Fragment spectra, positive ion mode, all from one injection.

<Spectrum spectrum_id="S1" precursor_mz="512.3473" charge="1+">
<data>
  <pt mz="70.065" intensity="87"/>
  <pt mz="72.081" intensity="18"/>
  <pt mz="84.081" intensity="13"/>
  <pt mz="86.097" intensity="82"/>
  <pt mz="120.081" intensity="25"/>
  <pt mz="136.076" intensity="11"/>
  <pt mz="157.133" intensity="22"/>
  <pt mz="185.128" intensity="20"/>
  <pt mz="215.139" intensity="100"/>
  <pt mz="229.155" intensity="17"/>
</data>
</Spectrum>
Ion formula probably C25H46N5O6+. Retention 2.8 min.
Peak assignments: 70.065 C4H8N+; 72.081 C4H10N+; 84.081 C5H10N+; 86.097 C5H12N+; 136.076 C8H10NO+; 157.133 C8H17N2O+; 185.128 C9H17N2O2+; 215.139 C10H19N2O3+; 229.155 C11H21N2O3+

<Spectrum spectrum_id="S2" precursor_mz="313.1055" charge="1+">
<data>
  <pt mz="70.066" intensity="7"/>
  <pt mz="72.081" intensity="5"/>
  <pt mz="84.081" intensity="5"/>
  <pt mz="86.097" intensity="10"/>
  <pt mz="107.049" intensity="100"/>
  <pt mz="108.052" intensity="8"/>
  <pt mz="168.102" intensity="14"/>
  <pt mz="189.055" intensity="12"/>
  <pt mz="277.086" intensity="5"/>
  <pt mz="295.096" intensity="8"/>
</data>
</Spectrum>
Low-mass fragments fit 86.097 C5H12N+, 84.081 C5H10N+, 72.081 C4H10N+, 70.066 C4H8N+. Ranked ion formulas (unconfirmed): C13H18ClN4O3+ 0.16. Retention 2.8 min.

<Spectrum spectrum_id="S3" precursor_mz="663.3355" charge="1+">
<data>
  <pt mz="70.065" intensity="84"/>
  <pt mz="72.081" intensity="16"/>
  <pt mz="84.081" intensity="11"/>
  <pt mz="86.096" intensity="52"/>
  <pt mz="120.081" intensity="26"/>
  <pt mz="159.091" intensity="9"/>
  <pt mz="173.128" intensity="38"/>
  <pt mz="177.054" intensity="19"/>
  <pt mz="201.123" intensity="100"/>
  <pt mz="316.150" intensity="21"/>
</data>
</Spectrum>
Low-mass fragments fit 159.091 C10H11N2+, 86.096 C5H12N+, 84.081 C5H10N+, 72.081 C4H10N+, 70.065 C4H8N+. Retention 2.9 min.

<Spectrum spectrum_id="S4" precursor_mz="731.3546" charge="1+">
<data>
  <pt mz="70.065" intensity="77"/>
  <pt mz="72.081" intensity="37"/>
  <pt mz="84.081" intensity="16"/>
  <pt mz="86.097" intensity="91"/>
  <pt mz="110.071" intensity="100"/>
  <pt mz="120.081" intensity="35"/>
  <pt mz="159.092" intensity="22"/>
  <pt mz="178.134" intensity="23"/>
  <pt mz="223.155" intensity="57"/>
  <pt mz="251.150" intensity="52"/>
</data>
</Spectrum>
Ion formula probably C34H51N8O8S+. Retention 2.8 min.
Peak assignments: 70.065 C4H8N+; 72.081 C4H10N+; 84.081 C5H10N+; 86.097 C5H12N+; 110.071 C5H8N3+; 159.092 C10H11N2+; 178.134 C10H16N3+; 223.155 C11H19N4O+

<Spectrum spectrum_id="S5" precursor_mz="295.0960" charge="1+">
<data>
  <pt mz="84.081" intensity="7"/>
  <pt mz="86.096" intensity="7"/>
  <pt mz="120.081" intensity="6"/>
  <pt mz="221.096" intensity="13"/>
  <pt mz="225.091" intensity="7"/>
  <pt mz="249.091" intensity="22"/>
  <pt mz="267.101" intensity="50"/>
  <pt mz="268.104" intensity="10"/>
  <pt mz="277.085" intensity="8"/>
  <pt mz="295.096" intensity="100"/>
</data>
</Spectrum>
Mass differences fit H2O to 277.085, CO to 267.101, CH2O2 to 249.091, C2H2O3 to 221.096. Low-mass fragments fit 86.096 C5H12N+, 84.081 C5H10N+. Ranked ion formulas (unconfirmed): C10H19N2O6S+ 0.13. Retention 2.9 min.

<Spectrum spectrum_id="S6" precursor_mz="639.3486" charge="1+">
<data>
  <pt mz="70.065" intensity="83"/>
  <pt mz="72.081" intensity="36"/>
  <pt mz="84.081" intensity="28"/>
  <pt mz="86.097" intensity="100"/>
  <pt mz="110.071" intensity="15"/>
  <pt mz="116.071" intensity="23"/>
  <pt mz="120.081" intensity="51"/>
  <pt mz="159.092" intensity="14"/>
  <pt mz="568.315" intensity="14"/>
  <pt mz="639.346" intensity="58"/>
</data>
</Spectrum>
Likely formula C31H48N6O7 ([M+Na]+, ion C31H48N6NaO7+). This ion alone may not settle the call. Retention 3.0 min.
Peak assignments: 70.065 C4H8N+; 72.081 C4H10N+; 84.081 C5H10N+; 86.097 C5H12N+; 110.071 C5H8N3+; 116.071 C5H10NO2+; 159.092 C10H11N2+; 568.315 C30H42N5O6+ (CH6NNaO lost); 639.346 C31H48N6NaO7+ (precursor)

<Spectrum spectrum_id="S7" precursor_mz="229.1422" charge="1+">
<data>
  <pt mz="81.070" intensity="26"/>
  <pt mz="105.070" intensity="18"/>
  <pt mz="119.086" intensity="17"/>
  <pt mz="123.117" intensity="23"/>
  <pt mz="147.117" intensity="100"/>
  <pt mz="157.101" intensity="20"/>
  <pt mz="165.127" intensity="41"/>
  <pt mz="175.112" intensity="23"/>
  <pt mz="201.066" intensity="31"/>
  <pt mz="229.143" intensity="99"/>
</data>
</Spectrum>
Mass differences fit 3 H2O to 175.112, CH2O2 + H2O to 165.127. Low-mass fragments fit 123.117 C9H15+, 81.070 C6H9+. Retention 2.9 min.

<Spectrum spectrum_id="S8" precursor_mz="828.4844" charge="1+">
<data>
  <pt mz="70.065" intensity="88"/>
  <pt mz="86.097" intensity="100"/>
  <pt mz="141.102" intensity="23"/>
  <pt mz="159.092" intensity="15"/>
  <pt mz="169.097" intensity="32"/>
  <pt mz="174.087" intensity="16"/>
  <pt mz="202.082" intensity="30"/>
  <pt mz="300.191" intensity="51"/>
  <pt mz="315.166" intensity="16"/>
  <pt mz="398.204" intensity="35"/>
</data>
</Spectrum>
Ion formula probably C42H66N7O10+. This ion alone may not settle the call. Retention 3.0 min.
Peak assignments: 70.065 C4H8N+; 86.097 C5H12N+; 141.102 C7H13N2O+; 159.092 C10H11N2+; 169.097 C8H13N2O2+; 174.087 C6H12N3O3+

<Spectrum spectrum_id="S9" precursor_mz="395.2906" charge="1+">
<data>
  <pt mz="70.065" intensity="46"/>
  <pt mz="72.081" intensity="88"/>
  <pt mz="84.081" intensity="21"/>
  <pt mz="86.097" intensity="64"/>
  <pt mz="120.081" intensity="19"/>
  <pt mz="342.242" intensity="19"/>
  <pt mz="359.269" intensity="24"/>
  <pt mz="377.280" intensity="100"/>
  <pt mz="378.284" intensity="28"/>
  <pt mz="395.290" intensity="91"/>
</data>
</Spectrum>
Likely formula C22H38N2O4 ([M+H]+, ion C22H39N2O4+). Retention 2.8 min.
Peak assignments: 70.065 C4H8N+; 72.081 C4H10N+; 84.081 C5H10N+; 86.097 C5H12N+; 342.242 C22H32NO2+ (2 H2O + NH3 lost); 359.269 C22H35N2O2+ (2 H2O lost); 377.280 C22H37N2O3+ (H2O lost); 395.290 C22H39N2O4+ (precursor)

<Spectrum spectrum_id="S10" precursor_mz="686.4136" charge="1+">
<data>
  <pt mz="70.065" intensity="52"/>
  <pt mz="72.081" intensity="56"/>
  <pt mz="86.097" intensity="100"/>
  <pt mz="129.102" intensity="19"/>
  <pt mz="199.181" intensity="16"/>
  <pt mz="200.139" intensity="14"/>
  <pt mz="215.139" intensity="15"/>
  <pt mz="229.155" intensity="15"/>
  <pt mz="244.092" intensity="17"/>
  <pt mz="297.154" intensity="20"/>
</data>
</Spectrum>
Low-mass fragments fit 86.097 C5H12N+, 72.081 C4H10N+, 70.065 C4H8N+. Retention 2.8 min.

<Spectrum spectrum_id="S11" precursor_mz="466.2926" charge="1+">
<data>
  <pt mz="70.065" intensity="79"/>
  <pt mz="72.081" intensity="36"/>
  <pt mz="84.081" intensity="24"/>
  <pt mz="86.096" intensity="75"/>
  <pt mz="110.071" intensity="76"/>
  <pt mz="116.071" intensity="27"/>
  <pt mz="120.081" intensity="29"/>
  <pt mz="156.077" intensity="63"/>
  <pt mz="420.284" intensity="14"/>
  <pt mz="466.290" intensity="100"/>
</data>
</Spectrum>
Ion formula probably C24H40N3O6+. Retention 3.0 min.
Peak assignments: 70.065 C4H8N+; 72.081 C4H10N+; 84.081 C5H10N+; 86.096 C5H12N+; 110.071 C5H8N3+; 116.071 C5H10NO2+; 156.077 C6H10N3O2+; 420.284 C23H38N3O4+ (CH2O2 lost); 466.290 C24H40N3O6+ (precursor)

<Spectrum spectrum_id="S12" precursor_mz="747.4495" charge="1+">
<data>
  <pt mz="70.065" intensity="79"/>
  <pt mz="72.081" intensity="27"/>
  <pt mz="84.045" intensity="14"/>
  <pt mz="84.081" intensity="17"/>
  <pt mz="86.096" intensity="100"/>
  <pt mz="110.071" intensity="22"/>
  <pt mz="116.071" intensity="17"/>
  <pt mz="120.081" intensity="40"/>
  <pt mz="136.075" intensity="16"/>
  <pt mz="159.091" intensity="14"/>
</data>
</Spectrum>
Ion formula probably C34H63N6O12+. This ion alone may not settle the call. Retention 2.9 min.
Peak assignments: 70.065 C4H8N+; 72.081 C4H10N+; 84.045 C4H6NO+; 84.081 C5H10N+; 86.096 C5H12N+; 110.071 C5H8N3+; 116.071 C5H10NO2+; 136.075 C8H10NO+; 159.091 C10H11N2+

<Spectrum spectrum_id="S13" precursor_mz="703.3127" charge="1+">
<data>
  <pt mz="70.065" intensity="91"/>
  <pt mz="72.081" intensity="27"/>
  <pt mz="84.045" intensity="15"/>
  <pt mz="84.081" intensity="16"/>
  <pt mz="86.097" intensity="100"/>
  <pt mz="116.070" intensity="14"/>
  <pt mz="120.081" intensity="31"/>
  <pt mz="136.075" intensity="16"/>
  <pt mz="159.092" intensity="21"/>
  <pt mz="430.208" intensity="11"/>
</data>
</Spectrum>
Ranked ion formulas (unconfirmed): C38H44FN4O8+ 0.84. The first would be C38H43FN4O8 as [M+H]+. Assuming C38H44FN4O8+: fragments: 159.092 C10H11N2+, 136.075 C8H10NO+, 116.070 C5H10NO2+, 86.097 C5H12N+, 84.081 C5H10N+, 84.045 C4H6NO+, 72.081 C4H10N+, 70.065 C4H8N+. Retention 2.9 min.

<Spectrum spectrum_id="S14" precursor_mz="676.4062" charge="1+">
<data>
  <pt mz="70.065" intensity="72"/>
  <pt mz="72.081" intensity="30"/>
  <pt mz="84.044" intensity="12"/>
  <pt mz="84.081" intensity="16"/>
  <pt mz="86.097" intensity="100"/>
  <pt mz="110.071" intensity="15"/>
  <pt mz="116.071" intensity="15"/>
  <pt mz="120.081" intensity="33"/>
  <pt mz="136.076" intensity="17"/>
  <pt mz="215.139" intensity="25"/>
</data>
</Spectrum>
Low-mass fragments fit 116.071 C5H10NO2+, 86.097 C5H12N+, 84.081 C5H10N+, 84.044 C4H6NO+, 72.081 C4H10N+, 70.065 C4H8N+. Retention 2.9 min.

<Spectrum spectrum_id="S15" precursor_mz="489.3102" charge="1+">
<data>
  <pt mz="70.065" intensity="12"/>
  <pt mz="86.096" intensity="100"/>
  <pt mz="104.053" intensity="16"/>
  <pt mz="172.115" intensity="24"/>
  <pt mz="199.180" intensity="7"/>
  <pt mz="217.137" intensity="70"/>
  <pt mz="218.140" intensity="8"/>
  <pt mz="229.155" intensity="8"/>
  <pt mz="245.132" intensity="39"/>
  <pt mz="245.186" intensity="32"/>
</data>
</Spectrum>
Low-mass fragments fit 86.096 C5H12N+, 70.065 C4H8N+. Retention 3.0 min.

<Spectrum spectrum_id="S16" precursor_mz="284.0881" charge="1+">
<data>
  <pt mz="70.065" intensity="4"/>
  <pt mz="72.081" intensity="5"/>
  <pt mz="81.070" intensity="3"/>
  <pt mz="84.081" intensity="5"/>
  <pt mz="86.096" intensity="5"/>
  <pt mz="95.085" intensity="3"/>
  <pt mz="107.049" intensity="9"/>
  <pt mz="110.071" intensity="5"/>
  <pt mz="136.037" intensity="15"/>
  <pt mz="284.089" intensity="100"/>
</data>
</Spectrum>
Ion formula probably C14H15NNaO4+. Retention 3.0 min.
Structure candidates for C14H15NO4 [M+Na]+, most likely first: O=C(CCc1ccc(O)cc1)N1CCC2OC2C1=O (in silico) (0.12); not listed (0.88)
Peak assignments: 70.065 C4H8N+; 72.081 C4H10N+; 81.070 C6H9+; 84.081 C5H10N+; 95.085 C7H11+ (C7H4NNaO4 lost); 107.049 C7H7O+ (C7H8NNaO3 lost); 136.037 C5H7NNaO2+ (C9H8O2 lost); 284.089 C14H15NNaO4+ (precursor)

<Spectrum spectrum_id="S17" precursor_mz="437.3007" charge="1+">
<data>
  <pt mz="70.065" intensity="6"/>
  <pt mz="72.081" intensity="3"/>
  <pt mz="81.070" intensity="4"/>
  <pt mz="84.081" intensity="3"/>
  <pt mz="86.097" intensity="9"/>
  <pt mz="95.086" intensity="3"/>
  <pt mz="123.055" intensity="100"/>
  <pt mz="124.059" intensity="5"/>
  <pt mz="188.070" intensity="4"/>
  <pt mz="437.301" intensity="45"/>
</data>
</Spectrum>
Ranked ion formulas (unconfirmed): C24H41N2O5+ 0.63. Assuming C24H41N2O5+: fragment formulas: 123.055 C6H7N2O+, 86.097 C5H12N+, 70.065 C4H8N+. Retention 3.0 min.

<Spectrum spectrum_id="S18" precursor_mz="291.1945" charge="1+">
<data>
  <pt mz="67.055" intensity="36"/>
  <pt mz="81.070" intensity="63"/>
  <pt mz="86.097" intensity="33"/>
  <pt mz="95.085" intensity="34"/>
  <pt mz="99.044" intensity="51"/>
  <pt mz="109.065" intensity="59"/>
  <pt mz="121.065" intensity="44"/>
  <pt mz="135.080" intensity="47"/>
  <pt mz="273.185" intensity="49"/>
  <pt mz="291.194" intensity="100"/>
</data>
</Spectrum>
Mass differences fit H2O to 273.185. Low-mass fragments fit 95.085 C7H11+, 86.097 C5H12N+, 81.070 C6H9+, 67.055 C5H7+. Retention 2.9 min.

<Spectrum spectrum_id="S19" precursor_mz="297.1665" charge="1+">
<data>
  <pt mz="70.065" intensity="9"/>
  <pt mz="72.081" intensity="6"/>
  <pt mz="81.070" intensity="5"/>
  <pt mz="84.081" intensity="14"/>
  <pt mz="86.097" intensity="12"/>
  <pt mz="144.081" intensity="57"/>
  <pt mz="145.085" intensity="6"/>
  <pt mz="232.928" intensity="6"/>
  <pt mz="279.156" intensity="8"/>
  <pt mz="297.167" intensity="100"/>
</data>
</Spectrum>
Mass differences fit H2O to 279.156. Low-mass fragments fit 86.097 C5H12N+, 84.081 C5H10N+, 81.070 C6H9+, 72.081 C4H10N+, 70.065 C4H8N+. Retention 2.8 min.

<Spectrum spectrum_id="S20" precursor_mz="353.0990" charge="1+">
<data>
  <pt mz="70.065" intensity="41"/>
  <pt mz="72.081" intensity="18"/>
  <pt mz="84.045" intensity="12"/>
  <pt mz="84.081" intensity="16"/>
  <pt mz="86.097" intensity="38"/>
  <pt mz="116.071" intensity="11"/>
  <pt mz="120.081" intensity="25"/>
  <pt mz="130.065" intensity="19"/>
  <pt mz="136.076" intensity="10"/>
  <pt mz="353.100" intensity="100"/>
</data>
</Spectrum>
Low-mass fragments fit 136.076 C8H10NO+, 130.065 C9H8N+, 116.071 C5H10NO2+, 86.097 C5H12N+, 84.081 C5H10N+, 84.045 C4H6NO+, 72.081 C4H10N+, 70.065 C4H8N+. Ranked ion formulas (unconfirmed): C15H17N2O8+ 0.11. Retention 2.9 min.

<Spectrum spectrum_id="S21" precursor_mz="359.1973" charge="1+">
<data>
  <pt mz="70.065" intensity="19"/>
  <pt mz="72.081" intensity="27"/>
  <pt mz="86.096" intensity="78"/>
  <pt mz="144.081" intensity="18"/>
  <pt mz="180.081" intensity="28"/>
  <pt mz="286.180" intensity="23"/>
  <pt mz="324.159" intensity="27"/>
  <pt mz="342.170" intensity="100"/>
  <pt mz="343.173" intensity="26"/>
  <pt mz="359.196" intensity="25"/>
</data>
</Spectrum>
Likely formula C20H26N2O4 ([M+H]+, ion C20H27N2O4+). Retention 3.0 min.
Structure candidates for C20H26N2O4 [M+H]+, most likely first: O=C(O)CCCCCCCC1NC(C(=O)O)Cc2c1[nH]c1ccccc21 (in silico) (0.17); not listed (0.83)
Peak assignments: 70.065 C4H8N+; 72.081 C4H10N+; 86.096 C5H12N+; 144.081 C10H10N+; 180.081 C13H10N+ (C7H17NO4 lost); 286.180 C18H24NO2+ (C2H3NO2 lost); 324.159 C20H22NO3+ (H2O + NH3 lost); 342.170 C20H24NO4+ (NH3 lost); 359.196 C20H27N2O4+ (precursor)

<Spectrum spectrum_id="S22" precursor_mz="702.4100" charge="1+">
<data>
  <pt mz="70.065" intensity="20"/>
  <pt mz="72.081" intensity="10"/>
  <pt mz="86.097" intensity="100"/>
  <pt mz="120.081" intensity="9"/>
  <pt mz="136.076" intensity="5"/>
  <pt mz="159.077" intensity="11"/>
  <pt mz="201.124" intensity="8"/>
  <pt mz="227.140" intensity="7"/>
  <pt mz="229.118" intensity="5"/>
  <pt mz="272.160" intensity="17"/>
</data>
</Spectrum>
Low-mass fragments fit 136.076 C8H10NO+, 86.097 C5H12N+, 72.081 C4H10N+, 70.065 C4H8N+. Retention 3.0 min.

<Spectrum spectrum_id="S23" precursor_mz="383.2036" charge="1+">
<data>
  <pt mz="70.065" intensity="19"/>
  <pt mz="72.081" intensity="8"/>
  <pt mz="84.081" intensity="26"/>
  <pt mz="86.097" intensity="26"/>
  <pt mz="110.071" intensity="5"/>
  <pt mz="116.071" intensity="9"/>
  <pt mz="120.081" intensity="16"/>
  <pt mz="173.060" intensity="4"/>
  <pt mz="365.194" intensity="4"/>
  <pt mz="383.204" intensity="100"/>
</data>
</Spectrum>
Mass differences fit H2O to 365.194. Low-mass fragments fit 116.071 C5H10NO2+, 86.097 C5H12N+, 84.081 C5H10N+, 72.081 C4H10N+, 70.065 C4H8N+. Retention 2.8 min.

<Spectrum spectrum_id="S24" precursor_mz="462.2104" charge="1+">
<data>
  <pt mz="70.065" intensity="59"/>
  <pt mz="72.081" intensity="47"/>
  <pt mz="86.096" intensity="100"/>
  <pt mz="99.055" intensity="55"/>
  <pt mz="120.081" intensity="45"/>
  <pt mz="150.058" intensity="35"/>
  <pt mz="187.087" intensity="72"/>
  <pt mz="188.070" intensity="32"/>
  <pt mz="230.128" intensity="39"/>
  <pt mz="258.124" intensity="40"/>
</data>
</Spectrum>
[M+H]+ of C25H27N5O4; probably CC(N)C(=O)NC(Cc1c[nH]c2ccccc12)C(=O)NC(Cc1c[nH]c2ccccc12)C(=O)O or a near isomer. Likely class: Polypeptides. Retention 2.9 min.
Structure candidates for C25H27N5O4 [M+H]+, most likely first: CC(N)C(=O)NC(Cc1c[nH]c2ccccc12)C(=O)NC(Cc1c[nH]c2ccccc12)C(=O)O (0.75); CC(NC(=O)C(N)Cc1c[nH]c2ccccc12)C(=O)NC(Cc1c[nH]c2ccccc12)C(=O)O (0.06); not listed (0.19)
Peak assignments: 70.065 C4H8N+; 72.081 C4H10N+; 86.096 C5H12N+; 99.055 C4H7N2O+; 187.087 C11H11N2O+; 188.070 C11H10NO2+; 230.128 C13H16N3O+; 258.124 C14H16N3O2+

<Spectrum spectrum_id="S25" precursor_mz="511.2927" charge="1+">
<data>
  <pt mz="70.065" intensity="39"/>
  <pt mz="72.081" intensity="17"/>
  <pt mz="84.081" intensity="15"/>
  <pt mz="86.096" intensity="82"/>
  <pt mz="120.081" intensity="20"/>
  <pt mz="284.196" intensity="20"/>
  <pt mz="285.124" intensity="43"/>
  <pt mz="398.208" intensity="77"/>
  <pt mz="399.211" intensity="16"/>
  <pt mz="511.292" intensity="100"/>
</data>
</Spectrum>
Low-mass fragments fit 86.096 C5H12N+, 84.081 C5H10N+, 72.081 C4H10N+, 70.065 C4H8N+. Retention 3.0 min.

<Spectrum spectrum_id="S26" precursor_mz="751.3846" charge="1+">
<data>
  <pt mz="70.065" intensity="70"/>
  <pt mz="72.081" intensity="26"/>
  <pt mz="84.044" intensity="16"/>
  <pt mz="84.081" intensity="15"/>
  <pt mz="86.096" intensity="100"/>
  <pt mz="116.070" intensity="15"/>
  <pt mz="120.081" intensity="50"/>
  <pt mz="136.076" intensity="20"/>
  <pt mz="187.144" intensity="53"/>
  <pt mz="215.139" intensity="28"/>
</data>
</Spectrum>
Low-mass fragments fit 116.070 C5H10NO2+, 86.096 C5H12N+, 84.081 C5H10N+, 84.044 C4H6NO+, 72.081 C4H10N+, 70.065 C4H8N+. Retention 2.9 min.

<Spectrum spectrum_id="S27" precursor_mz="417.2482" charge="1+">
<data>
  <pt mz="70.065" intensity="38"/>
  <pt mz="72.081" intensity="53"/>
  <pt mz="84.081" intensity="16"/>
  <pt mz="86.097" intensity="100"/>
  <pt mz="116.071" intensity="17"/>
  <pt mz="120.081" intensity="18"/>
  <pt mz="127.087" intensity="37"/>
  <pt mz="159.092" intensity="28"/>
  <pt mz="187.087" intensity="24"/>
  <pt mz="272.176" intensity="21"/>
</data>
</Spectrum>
Tentatively CC(C)CC(NC(=O)C(N)C(C)C)C(=O)NC(Cc1c[nH]c2ccccc12)C(=O)O or a related isomer (C22H32N4O4, [M+H]+). Likely class: Polypeptides. Retention 2.8 min.
Structure candidates for C22H32N4O4 [M+H]+, most likely first: CC(C)CC(NC(=O)C(N)C(C)C)C(=O)NC(Cc1c[nH]c2ccccc12)C(=O)O (0.13); CCC(C)C(NC(=O)C(N)C(C)C)C(=O)NC(Cc1c[nH]c2ccccc12)C(=O)O (0.05); not listed (0.82)
Peak assignments: 70.065 C4H8N+; 72.081 C4H10N+; 84.081 C5H10N+; 86.097 C5H12N+; 116.071 C5H10NO2+; 127.087 C6H11N2O+; 159.092 C10H11N2+; 187.087 C11H11N2O+; 272.176 C16H22N3O+ (C6H11NO3 lost)

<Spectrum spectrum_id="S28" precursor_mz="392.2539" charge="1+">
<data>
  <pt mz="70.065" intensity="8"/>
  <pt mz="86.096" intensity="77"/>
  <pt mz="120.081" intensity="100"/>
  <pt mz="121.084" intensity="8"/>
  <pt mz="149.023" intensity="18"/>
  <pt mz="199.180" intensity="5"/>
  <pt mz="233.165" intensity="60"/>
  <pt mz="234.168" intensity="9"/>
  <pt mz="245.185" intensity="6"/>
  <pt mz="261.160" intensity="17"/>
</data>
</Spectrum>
Tentatively Leu-Phe-Ile, CCC(C)C(NC(=O)C(Cc1ccccc1)NC(=O)C(N)CC(C)C)C(=O)O or a related isomer (C21H33N3O4, [M+H]+). Retention 2.9 min.
Structure candidates for C21H33N3O4 [M+H]+, most likely first: Ile-Phe-Ile, CCC(C)C(N)C(=O)NC(Cc1ccccc1)C(=O)NC(C(=O)O)C(C)CC (0.09); Leu-Phe-Ile, CCC(C)C(NC(=O)C(Cc1ccccc1)NC(=O)C(N)CC(C)C)C(=O)O (0.07); Leu-Phe-Leu, CC(C)CC(N)C(=O)NC(Cc1ccccc1)C(=O)NC(CC(C)C)C(=O)O (0.05); Ile-Phe-Leu, CCC(C)C(N)C(=O)NC(Cc1ccccc1)C(=O)NC(CC(C)C)C(=O)O (0.03); not listed (0.76)
Peak assignments: 70.065 C4H8N+; 86.096 C5H12N+; 149.023 C8H5O3+; 199.180 C11H23N2O+ (C10H11NO3 lost); 233.165 C14H21N2O+ (C7H13NO3 lost); 245.185 C12H25N2O3+ (C9H9NO lost); 261.160 C15H21N2O2+ (C6H13NO2 lost)

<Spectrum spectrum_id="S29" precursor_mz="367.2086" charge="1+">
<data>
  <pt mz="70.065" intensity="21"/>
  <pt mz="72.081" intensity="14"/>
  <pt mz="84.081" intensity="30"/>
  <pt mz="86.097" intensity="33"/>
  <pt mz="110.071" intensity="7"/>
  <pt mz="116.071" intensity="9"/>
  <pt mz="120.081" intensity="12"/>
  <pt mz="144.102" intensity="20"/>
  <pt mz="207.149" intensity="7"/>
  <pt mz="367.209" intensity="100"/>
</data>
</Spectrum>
Low-mass fragments fit 116.071 C5H10NO2+, 86.097 C5H12N+, 84.081 C5H10N+, 72.081 C4H10N+, 70.065 C4H8N+. Retention 2.8 min.

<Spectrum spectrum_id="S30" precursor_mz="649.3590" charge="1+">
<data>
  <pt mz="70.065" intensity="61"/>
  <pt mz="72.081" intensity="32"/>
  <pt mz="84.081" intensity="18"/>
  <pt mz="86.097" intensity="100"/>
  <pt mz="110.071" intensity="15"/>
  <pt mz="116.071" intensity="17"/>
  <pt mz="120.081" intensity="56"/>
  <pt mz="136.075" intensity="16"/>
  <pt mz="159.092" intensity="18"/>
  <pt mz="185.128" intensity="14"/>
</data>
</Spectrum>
Ion formula probably C31H49N6O9+. A better scan would help confirm this. Retention 3.0 min.
Peak assignments: 70.065 C4H8N+; 72.081 C4H10N+; 84.081 C5H10N+; 86.097 C5H12N+; 110.071 C5H8N3+; 116.071 C5H10NO2+; 136.075 C8H10NO+; 159.092 C10H11N2+; 185.128 C9H17N2O2+

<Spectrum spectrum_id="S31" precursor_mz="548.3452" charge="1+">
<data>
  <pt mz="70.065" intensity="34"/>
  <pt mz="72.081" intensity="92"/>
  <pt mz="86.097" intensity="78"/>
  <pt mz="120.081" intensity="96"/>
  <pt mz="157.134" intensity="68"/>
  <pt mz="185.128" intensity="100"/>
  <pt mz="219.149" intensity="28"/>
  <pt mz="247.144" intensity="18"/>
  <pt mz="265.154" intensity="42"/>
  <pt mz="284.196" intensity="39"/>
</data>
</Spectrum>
Low-mass fragments fit 157.134 C8H17N2O+, 86.097 C5H12N+, 72.081 C4H10N+, 70.065 C4H8N+. Retention 3.0 min.

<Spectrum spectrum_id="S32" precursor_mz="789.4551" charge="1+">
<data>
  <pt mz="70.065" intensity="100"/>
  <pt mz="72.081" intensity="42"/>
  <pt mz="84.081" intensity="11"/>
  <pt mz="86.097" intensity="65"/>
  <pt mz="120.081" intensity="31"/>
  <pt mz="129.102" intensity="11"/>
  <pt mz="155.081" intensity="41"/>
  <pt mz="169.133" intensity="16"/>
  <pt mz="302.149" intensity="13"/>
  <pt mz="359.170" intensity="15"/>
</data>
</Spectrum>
Low-mass fragments fit 86.097 C5H12N+, 84.081 C5H10N+, 72.081 C4H10N+, 70.065 C4H8N+. Retention 2.8 min.

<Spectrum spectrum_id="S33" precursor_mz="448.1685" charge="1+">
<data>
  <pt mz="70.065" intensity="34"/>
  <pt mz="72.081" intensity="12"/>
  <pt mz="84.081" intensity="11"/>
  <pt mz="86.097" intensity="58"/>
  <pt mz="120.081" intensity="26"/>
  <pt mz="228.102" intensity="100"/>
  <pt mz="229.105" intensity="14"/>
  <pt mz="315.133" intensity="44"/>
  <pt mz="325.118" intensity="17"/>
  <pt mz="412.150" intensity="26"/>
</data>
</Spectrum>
Mass differences fit 2 H2O to 412.150. Low-mass fragments fit 86.097 C5H12N+, 84.081 C5H10N+, 72.081 C4H10N+, 70.065 C4H8N+. Retention 2.9 min.

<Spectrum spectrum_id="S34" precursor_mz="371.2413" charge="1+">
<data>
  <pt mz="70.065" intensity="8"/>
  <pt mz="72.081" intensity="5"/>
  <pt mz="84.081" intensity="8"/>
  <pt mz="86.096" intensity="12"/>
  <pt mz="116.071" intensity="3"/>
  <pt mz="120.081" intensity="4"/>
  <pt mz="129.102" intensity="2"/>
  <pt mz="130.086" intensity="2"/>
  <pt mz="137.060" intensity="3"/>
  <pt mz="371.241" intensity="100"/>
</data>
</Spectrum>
Low-mass fragments fit 116.071 C5H10NO2+, 86.096 C5H12N+, 84.081 C5H10N+, 72.081 C4H10N+, 70.065 C4H8N+. Retention 2.9 min.

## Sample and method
Organism: Mus musculus
Mass spectrometer: Q Exactive
Study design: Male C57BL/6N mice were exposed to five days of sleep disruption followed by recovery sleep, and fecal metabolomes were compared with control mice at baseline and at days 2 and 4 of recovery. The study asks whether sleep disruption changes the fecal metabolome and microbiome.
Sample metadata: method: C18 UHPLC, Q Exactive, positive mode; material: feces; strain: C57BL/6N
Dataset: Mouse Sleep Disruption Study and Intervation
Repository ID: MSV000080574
